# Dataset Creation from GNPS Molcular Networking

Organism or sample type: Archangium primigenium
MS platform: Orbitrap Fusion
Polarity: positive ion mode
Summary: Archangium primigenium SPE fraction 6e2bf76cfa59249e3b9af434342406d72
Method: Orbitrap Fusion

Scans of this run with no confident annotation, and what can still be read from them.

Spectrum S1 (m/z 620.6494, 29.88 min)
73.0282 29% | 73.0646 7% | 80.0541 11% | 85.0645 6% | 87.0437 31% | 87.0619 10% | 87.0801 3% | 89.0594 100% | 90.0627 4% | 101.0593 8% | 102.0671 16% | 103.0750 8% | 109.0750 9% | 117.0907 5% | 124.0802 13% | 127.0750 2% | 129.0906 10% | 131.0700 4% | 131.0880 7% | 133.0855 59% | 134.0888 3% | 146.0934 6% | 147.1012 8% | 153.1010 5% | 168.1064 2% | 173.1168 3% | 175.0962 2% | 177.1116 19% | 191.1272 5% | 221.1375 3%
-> Fragments with one fitting formula: 147.1012 C7H15O3+, 133.0855 C6H13O3+, 129.0906 C7H13O2+, 103.0750 C5H11O2+, 101.0593 C5H9O2+, 89.0594 C4H9O2+, 87.0437 C4H7O2+, 85.0645 C5H9O+, 73.0646 C4H9O+, 73.0282 C3H5O2+. Commonly read as 133.0855 (polyethylene glycol unit), 89.0594 (polyethylene glycol unit), though other structures fit. No formula scored well. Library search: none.

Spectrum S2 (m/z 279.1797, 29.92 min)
57.0334 6% = C3H5O+ | 57.0697 43% = C4H9+ | 59.0490 89% = C3H7O+ | 60.0442 7% | 69.0697 9% = C5H9+ | 71.0488 4% | 71.0853 17% = C5H11+ | 73.0282 9% = C3H5O2+ | 74.0962 11% | 81.0696 6% = C6H9+ (C7H18O6 lost) | 84.9592 4% | 85.1009 16% = C6H13+ (C7H14O6 lost) | 87.0437 100% = C4H7O2+ (C9H20O4 lost) | 89.0593 14% = C4H9O2+ (C9H18O4 lost) | 93.0696 6% = C7H9+ (C6H18O6 lost) | 95.0853 7% = C7H11+ (C6H16O6 lost) | 101.0594 33% = C5H9O2+ (C8H18O4 lost) | 107.0698 21% = C4H11O3+ (C9H16O3 lost) | 109.0642 4% | 109.1011 5% = C8H13+ (C5H14O6 lost) | 117.0907 9% = C6H13O2+ (C7H14O4 lost) | 119.0851 5% = C9H11+ (C4H16O6 lost) | 121.1006 4% = C9H13+ (C4H14O6 lost) | 123.1164 4% | 125.0956 4% | 133.1007 6% = C10H13+ (C3H14O6 lost) | 135.1161 5% = C10H15+ (C3H12O6 lost) | 145.1009 4% = C11H13+ (C2H14O6 lost) | 147.1167 4% | 149.0228 100% | 150.0265 6% | 161.1321 6% = C12H17+ (CH10O6 lost) | 199.1686 5% = C12H23O2+ (CH4O4 lost) | 201.1631 5% | 219.1739 5% | 255.8815 4%
-> Ion formula C13H27O6+; adduct and structure open.

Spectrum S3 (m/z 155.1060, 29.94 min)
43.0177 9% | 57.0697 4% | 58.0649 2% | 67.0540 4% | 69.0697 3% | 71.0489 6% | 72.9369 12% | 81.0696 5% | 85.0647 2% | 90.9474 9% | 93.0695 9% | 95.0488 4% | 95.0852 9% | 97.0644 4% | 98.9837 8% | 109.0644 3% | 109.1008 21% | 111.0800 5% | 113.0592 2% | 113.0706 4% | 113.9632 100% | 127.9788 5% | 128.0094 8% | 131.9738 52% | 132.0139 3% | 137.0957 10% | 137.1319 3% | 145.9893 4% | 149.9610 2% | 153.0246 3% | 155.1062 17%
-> Ion C9H15O2+, likely [M+H]+ of C9H14O2; structure open. Some main peaks are unassigned, so the spectrum may be mixed.
